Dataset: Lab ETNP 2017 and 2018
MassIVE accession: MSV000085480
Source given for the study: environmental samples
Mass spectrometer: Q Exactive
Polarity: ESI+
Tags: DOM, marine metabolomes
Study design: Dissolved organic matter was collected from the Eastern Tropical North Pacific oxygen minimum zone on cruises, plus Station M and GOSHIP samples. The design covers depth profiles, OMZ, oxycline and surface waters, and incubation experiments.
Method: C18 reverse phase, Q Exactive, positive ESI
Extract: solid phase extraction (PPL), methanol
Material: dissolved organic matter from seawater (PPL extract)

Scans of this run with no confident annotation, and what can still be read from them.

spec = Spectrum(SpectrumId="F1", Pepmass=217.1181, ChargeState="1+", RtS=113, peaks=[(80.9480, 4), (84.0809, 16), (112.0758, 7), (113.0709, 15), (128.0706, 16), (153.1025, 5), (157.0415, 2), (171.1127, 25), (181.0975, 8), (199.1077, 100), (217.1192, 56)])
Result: [M+H]+ of C9H16N2O4; best candidate, uncertain: 1,3-bis(2-hydroxyethyl)-5,5-dimethylimidazolidine-2,4-dione, CC1(C)C(=O)N(CCO)C(=O)N1CCO.
Fragment ions: 84.0809 = C5H10N+ | 112.0758 = C6H10NO+ | 113.0709 = C5H9N2O+ | 128.0706 = C6H10NO2+ | 153.1025 = C8H13N2O+ | 171.1127 = C8H15N2O2+ | 181.0975 = C9H13N2O2+ | 199.1077 = C9H15N2O3+ | 217.1192 = C9H17N2O4+ (precursor)
Candidates for C9H16N2O4 [M+H]+, with the chance of each: 1,3-bis(2-hydroxyethyl)-5,5-dimethylimidazolidine-2,4-dione, CC1(C)C(=O)N(CCO)C(=O)N1CCO, p=52% | 5-ethyl-1,3-bis(2-hydroxyethyl)imidazolidine-2,4-dione, CCC1C(=O)N(CCO)C(=O)N1CCO, p=5% | other, p=43%

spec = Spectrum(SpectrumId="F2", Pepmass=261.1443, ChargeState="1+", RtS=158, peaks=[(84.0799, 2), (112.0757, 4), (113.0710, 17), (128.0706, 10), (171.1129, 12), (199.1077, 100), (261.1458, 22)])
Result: [M+H]+ of C11H20N2O5; a weak lead is CC1(C)C(=O)N(CCOCCO)C(=O)N1CCO or something close to it.
Fragment ions: 112.0757 = C6H10NO+ | 113.0710 = C5H9N2O+ | 128.0706 = C6H10NO2+ | 171.1129 = C8H15N2O2+ | 199.1077 = C9H15N2O3+ | 261.1458 = C11H21N2O5+ (precursor)
Candidates for C11H20N2O5 [M+H]+, with the chance of each: CC1(C)C(=O)N(CCOCCO)C(=O)N1CCO, p=36% | CC1(C)C(=O)N(CCO)C(=O)N1CCOCCO, p=22% | other, p=42%

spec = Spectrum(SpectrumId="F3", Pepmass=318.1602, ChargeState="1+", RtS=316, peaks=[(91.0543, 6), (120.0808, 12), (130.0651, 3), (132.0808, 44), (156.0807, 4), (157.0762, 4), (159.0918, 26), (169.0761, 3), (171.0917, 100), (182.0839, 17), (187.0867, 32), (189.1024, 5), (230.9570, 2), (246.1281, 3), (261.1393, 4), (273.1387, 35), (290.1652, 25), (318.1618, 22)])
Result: Ion formula probably C20H20N3O+.
Fragment ions: 91.0543 = C7H7+ | 120.0808 = C8H10N+ | 132.0808 = C9H10N+ | 156.0807 = C11H10N+ | 159.0918 = C10H11N2+ | 171.0917 = C11H11N2+ | 182.0839 = C12H10N2+• | 187.0867 = C11H11N2O+ | 189.1024 = C11H13N2O+ | 261.1393 = C18H17N2+ | 273.1387 = C19H17N2+ | 290.1652 = C19H20N3+ | 318.1618 = C20H20N3O+ (precursor)

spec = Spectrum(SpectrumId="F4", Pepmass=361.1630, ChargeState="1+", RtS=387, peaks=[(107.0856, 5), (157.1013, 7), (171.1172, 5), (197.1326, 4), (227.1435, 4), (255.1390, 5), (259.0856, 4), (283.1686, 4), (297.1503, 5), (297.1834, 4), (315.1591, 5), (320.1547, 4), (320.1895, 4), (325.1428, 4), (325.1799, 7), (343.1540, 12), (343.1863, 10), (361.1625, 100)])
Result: Ion C20H25O6+, likely [M+H]+ of C20H24O6; structure open. This scan alone may not settle the call.
Fragment ions: 107.0856 = C8H11+ | 157.1013 = C12H13+ | 171.1172 = C13H15+ | 197.1326 = C15H17+ | 227.1435 = C16H19O+ | 255.1390 = C17H19O2+ | 283.1686 = C19H23O2+ | 315.1591 = C19H23O4+ | 325.1428 = C20H21O4+ | 343.1540 = C20H23O5+ | 361.1625 = C20H25O6+ (precursor)

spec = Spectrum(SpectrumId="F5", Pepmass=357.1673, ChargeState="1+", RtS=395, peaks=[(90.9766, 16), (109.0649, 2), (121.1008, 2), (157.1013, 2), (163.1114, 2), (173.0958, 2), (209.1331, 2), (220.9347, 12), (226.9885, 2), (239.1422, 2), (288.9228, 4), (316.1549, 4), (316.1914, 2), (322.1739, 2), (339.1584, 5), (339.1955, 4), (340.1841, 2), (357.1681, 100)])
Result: Ion formula probably C19H26NaO5+.

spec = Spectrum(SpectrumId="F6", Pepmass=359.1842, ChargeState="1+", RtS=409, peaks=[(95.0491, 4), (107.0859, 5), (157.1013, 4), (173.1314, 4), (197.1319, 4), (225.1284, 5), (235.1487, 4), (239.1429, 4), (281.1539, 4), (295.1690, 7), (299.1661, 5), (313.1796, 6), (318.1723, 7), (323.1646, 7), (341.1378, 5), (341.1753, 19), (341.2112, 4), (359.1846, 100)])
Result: Ion formula probably C21H27O5+.
Fragment ions: 95.0491 = C6H7O+ | 107.0859 = C8H11+ | 157.1013 = C12H13+ | 197.1319 = C15H17+ | 225.1284 = C16H17O+ | 235.1487 = C18H19+ | 239.1429 = C17H19O+ | 281.1539 = C19H21O2+ | 295.1690 = C20H23O2+ | 313.1796 = C20H25O3+ | 323.1646 = C21H23O3+ | 341.1753 = C21H25O4+ | 359.1846 = C21H27O5+ (precursor)

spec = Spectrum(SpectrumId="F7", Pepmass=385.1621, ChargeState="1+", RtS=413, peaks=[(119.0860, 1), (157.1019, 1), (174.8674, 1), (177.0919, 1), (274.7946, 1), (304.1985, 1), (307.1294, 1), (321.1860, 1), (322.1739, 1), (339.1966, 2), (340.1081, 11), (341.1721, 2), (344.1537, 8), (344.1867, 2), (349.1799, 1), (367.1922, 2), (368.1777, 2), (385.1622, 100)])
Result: Ion formula probably C20H26NaO6+. This scan alone may not settle the call.

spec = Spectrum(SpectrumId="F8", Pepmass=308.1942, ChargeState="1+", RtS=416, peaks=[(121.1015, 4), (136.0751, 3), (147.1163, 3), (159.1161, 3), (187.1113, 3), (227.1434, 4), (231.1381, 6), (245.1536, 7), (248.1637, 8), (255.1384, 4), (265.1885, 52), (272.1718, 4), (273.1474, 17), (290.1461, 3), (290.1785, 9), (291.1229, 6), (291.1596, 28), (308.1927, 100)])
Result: Neutral losses: HNCO to 265.1885. No confident formula. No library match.

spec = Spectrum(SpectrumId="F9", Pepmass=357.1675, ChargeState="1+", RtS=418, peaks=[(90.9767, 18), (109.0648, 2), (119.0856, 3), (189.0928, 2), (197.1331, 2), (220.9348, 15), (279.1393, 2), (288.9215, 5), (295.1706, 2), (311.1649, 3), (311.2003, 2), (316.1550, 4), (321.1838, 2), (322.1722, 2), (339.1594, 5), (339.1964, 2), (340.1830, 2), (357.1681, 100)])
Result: Ion formula probably C19H26NaO5+.

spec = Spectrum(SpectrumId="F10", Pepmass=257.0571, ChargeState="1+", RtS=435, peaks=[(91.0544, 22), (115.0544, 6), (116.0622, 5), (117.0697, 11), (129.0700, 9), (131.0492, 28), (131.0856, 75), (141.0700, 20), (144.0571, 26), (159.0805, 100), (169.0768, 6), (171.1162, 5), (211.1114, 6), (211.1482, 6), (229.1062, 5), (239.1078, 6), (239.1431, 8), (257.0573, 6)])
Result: Ion formula probably C11H14O5P+.
Fragment ions: 91.0544 = C7H7+ | 115.0544 = C9H7+ | 117.0697 = C9H9+ | 129.0700 = C10H9+ | 131.0492 = C9H7O+ | 131.0856 = C10H11+ | 141.0700 = C11H9+ | 144.0571 = C10H8O+• | 159.0805 = C11H11O+ | 257.0573 = C11H14O5P+ (precursor)

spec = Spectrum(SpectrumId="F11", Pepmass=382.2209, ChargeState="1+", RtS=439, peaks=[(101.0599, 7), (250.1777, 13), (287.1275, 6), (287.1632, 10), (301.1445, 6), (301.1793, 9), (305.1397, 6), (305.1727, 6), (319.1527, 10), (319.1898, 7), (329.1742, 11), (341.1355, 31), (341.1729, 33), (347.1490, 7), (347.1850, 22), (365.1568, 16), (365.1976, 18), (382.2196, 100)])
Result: Neutral losses: H2O + NH3 to 347.1850, C5H8O4 to 250.1777. No confident formula. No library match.

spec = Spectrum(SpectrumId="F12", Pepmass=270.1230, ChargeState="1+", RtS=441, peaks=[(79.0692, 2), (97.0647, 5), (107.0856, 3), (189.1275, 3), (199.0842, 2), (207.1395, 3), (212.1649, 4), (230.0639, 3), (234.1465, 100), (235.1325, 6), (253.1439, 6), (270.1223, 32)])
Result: Ion formula probably C12H22ClNNaO2+.
Fragment ions: 97.0647 = C6H9O+ | 212.1649 = C12H22NO2+ | 234.1465 = C12H21NNaO2+ | 270.1223 = C12H22ClNNaO2+ (precursor)
